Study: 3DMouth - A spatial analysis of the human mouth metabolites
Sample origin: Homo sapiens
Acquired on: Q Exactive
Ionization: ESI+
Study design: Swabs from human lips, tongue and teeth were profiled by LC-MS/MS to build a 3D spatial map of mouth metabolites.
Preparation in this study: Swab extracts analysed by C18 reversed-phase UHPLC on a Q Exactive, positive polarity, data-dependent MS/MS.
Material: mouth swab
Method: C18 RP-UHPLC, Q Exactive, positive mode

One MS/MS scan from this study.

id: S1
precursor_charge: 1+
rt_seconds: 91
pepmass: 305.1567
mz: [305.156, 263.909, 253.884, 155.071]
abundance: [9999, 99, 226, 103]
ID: Composition C12H26NaO7+; not identified further. Another ion of the same compound would help confirm this.
